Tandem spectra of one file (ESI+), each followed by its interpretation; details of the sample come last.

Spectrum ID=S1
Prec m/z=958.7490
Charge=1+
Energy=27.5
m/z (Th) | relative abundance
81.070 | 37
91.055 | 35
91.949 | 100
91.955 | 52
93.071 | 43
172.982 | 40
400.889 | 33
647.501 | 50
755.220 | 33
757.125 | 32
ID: Best ion formula, uncertain: C59H101NNaO7+. Another ion of the same compound would help confirm this. Much of the strong signal is not assigned to this ion. Elutes at 1076 s.

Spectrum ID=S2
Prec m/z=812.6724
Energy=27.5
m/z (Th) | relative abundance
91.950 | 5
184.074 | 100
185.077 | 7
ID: Tentatively the lipid SM 42:3;O2 (C47H91N2O6P, [M+H]+). What was isolated is the M+1 isotope of that ion. Estimated probability 0.69. The spectrum may be mixed. Elutes at 857 s.

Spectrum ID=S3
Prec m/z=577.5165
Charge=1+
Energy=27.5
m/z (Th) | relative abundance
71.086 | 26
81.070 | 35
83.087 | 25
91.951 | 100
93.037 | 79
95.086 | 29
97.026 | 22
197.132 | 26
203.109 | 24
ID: Best ion formula, uncertain: C37H69O4+. A better scan would help confirm this. Much of the strong signal is not assigned to this ion. Elutes at 1170 s.

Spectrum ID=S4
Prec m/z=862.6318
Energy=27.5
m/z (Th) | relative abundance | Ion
86.097 | 10 | C5H12N+
91.949 | 5 | 
146.982 | 7 | 
184.074 | 100 | C5H15NO4P+
ID: Likely formula C50H88NO8P ([M+H]+, ion C50H89NO8P+). Estimated probability 0.90. Elutes at 717 s.

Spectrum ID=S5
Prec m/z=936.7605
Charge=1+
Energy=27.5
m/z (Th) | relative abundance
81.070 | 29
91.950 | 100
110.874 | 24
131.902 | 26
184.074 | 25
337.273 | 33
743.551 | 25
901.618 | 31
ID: Best ion formula, uncertain: C57H103NNaO7+. Another ion of the same compound would help confirm this. Much of the strong signal is not assigned to this ion. Elutes at 1132 s.

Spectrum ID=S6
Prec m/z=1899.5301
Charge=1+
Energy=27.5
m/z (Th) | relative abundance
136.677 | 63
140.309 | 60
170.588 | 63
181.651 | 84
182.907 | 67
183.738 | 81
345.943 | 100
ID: Best ion formula, uncertain: C124H204NO12+. Another ion of the same compound would help confirm this. Much of the strong signal is not assigned to this ion. Elutes at 1191 s.

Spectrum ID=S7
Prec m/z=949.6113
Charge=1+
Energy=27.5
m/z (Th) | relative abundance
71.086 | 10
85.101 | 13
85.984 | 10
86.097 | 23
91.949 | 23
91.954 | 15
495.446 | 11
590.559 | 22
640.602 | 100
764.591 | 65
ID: Small ions: 86.097 C5H12N+, 85.101 C6H13+, 71.086 C5H11+. Often a marker: 86.097 (leucine or isoleucine immonium); isomers are possible. Elutes at 960 s.

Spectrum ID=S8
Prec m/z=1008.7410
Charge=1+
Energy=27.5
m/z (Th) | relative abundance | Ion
91.949 | 94 | 
120.967 | 84 | 
402.240 | 100 | 
487.226 | 53 | 
629.488 | 95 | 
727.465 | 57 | C41H69NaO7P+
910.850 | 56 | 
ID: Best ion formula, uncertain: C59H104NNaO8P+. Another ion of the same compound would help confirm this. Estimated probability 0.67. Elutes at 1040 s.

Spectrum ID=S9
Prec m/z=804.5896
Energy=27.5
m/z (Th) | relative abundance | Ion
86.097 | 12 | C5H12N+
91.953 | 10 | 
146.982 | 13 | 
184.074 | 100 | C5H15NO4P+
621.486 | 14 | 
ID: Best ion formula, uncertain: C47H83NO7P+. The call may need more than this one scan. Estimated probability 0.63. The spectrum may be mixed. Elutes at 616 s.

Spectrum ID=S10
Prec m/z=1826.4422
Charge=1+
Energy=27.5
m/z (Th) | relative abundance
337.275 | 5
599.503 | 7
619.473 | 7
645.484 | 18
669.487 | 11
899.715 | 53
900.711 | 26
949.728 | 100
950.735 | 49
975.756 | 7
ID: Best ion formula, uncertain: C120H193O12+. Another ion of the same compound would help confirm this. Much of the strong signal is not assigned to this ion. Elutes at 1169 s.

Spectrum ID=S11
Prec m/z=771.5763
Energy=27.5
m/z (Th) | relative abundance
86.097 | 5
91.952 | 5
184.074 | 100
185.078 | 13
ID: Ion formula C43H81NO8P+; adduct and structure open. Likely class: Glycerophospholipids. What was isolated is the M+1 isotope of that ion. Estimated probability 0.93. Elutes at 529 s.

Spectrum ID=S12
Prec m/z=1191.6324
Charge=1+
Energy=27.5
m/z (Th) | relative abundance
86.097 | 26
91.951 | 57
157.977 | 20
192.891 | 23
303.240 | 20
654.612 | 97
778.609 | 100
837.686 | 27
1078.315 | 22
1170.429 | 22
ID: Small ions: 86.097 C5H12N+. Often a marker: 86.097 (leucine or isoleucine immonium); isomers are possible. Elutes at 1007 s.

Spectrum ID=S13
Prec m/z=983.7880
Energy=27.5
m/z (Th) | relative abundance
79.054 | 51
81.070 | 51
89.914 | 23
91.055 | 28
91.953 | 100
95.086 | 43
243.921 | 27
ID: Small ions: 95.086 C7H11+, 91.055 C7H7+, 81.070 C6H9+, 79.054 C6H7+. Often a marker: 91.055 (benzyl or tropylium); isomers are possible. Elutes at 1165 s.

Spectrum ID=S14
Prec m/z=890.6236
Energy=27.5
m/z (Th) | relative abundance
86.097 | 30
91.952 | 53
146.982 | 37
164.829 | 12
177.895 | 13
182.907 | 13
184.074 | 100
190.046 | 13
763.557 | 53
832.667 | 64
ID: Best ion formula, uncertain: C51H89NO9P+. Elutes at 916 s.

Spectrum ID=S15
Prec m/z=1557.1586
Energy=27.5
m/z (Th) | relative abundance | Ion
146.982 | 12 | 
184.074 | 100 | C5H15NO4P+
192.479 | 9 | 
277.776 | 10 | 
459.159 | 10 | 
460.375 | 11 | 
579.678 | 11 | 
677.730 | 15 | 
717.671 | 12 | 
1226.936 | 12 | 
ID: [2M+NH4]+ of C43H80NO8P; a weak lead is PE-NMe2(18:2(9Z,12Z)/18:1(9Z)), CCCCCC=CCC=CCCCCCCCC(=O)OCC(COP(=O)(O)OCCN(C)C)OC(=O)CCCCCCCC=CCCCCCCCC or something close to it. Likely class: Glycerophospholipids. Another ion of the same compound would help confirm this. Estimated probability 0.52. Elutes at 572 s.

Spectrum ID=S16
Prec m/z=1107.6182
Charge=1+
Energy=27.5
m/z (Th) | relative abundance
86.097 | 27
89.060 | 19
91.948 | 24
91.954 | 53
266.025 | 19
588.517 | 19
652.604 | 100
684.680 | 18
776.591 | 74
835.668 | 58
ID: Small ions: 89.060 C4H9O2+, 86.097 C5H12N+. Often a marker: 89.060 (polyethylene glycol unit), 86.097 (leucine or isoleucine immonium); isomers are possible. Elutes at 931 s.

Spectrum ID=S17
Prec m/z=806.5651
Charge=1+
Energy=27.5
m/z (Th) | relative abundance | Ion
60.224 | 10 | 
66.871 | 9 | 
69.657 | 9 | 
91.952 | 38 | 
114.372 | 9 | 
115.240 | 10 | 
162.416 | 11 | 
177.305 | 9 | 
184.074 | 100 | C5H15NO4P+
228.132 | 10 | 
ID: Likely the lipid PC 38:6 (C46H80NO8P, [M+H]+). Estimated probability 0.81. Elutes at 1133 s.

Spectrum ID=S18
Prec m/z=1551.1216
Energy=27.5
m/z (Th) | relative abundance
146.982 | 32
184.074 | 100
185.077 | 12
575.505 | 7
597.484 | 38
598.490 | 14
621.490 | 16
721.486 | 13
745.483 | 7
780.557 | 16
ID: Likely multiply charged ion. Another ion of the same compound would help confirm this. Estimated probability 0.90. Elutes at 546 s.

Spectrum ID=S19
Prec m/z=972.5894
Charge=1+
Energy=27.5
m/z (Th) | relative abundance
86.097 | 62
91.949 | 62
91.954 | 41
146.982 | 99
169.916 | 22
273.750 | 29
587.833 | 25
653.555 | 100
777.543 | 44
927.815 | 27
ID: Small ions: 86.097 C5H12N+. Often a marker: 86.097 (leucine or isoleucine immonium); isomers are possible. Elutes at 798 s.

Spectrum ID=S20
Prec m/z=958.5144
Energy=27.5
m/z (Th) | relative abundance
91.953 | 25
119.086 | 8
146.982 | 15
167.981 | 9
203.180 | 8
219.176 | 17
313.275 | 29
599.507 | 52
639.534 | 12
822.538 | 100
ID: Small ions: 119.086 C9H11+. The spectrum may be mixed. Elutes at 737 s.

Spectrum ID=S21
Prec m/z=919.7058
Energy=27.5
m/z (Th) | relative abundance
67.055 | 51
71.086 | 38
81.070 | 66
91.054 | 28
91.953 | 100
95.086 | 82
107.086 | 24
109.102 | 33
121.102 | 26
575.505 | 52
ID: Small ions: 121.102 C9H13+, 109.102 C8H13+, 107.086 C8H11+, 95.086 C7H11+, 91.054 C7H7+, 81.070 C6H9+, 71.086 C5H11+, 67.055 C5H7+. Often a marker: 91.054 (benzyl or tropylium); isomers are possible. Elutes at 1201 s.

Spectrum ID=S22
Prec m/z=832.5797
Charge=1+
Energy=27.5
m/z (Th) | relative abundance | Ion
86.097 | 22 | C5H12N+
88.075 | 9 | C4H10NO+
91.949 | 57 | 
91.955 | 23 | 
94.102 | 11 | 
119.087 | 10 | C9H11+
146.982 | 19 | 
184.074 | 100 | C5H15NO4P+
649.518 | 27 | 
731.371 | 11 | 
ID: Likely formula C48H82NO8P ([M+H]+, ion C48H83NO8P+). A better scan would help confirm this. Estimated probability 0.91. Elutes at 905 s.

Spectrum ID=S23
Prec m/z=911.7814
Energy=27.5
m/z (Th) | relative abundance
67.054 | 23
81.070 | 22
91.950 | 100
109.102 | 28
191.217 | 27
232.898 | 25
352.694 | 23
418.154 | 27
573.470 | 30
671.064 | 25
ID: Small ions: 109.102 C8H13+, 81.070 C6H9+, 67.054 C5H7+. Elutes at 1201 s.

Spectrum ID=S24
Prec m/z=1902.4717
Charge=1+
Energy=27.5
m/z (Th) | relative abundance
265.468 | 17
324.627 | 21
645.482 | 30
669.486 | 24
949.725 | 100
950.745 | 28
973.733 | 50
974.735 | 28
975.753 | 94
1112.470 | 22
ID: Best ion formula, uncertain: C126H197O12+. Another ion of the same compound would help confirm this. Much of the strong signal is not assigned to this ion. Elutes at 1165 s.

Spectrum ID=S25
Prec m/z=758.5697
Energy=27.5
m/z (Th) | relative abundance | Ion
91.952 | 6 | 
184.074 | 100 | C5H15NO4P+
ID: Likely formula C42H80NO8P ([M+H]+, ion C42H81NO8P+). Likely class: Glycerophospholipids. Estimated probability 0.74. Elutes at 1000 s.

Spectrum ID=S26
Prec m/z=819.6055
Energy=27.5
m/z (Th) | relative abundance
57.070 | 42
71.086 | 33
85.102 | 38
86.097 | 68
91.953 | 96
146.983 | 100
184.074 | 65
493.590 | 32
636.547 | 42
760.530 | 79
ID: Small ions: 86.097 C5H12N+, 85.102 C6H13+, 71.086 C5H11+, 57.070 C4H9+. Elutes at 770 s.

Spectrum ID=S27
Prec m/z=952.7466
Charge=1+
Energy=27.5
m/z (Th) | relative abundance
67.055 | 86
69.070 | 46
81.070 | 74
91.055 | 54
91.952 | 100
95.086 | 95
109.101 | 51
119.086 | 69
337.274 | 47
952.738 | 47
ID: Small ions: 119.086 C9H11+, 109.101 C8H13+, 95.086 C7H11+, 91.055 C7H7+, 81.070 C6H9+, 69.070 C5H9+, 67.055 C5H7+. Often a marker: 91.055 (benzyl or tropylium); isomers are possible. Elutes at 1150 s.

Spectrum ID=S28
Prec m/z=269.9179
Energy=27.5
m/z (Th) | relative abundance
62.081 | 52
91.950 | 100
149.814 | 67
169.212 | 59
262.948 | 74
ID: Likely inorganic or metal-containing ion. Estimated probability 0.65. The spectrum may be mixed. Elutes at 677 s.

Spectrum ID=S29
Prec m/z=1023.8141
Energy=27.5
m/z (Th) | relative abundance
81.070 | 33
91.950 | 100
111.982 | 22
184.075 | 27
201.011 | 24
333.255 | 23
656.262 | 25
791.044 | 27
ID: Best ion formula, uncertain: C66H107N2O6+. Another ion of the same compound would help confirm this. Much of the strong signal is not assigned to this ion. Elutes at 1170 s.

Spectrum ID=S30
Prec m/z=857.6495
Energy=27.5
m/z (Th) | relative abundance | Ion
86.097 | 50 | C5H12N+
91.950 | 55 | 
146.982 | 51 | C2H5NaO4P+
674.600 | 100 | 
684.401 | 15 | 
759.176 | 16 | 
789.523 | 86 | 
798.585 | 16 | C46H82NNaO6P+
ID: Tentatively the lipid SM 44:5;O2 (C49H91N2O6P, [M+Na]+). Another ion of the same compound would help confirm this. Estimated probability 0.68. The spectrum may be mixed. Elutes at 700 s.

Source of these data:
Organism or sample type: Mus musculus
Instrument: Thermo Q Exactive Orbitrap
Run details: material: blood plasma; medium: control diet; treatment: dimethyl fumarate; diet: ctrl; sample source: Plasma
Title: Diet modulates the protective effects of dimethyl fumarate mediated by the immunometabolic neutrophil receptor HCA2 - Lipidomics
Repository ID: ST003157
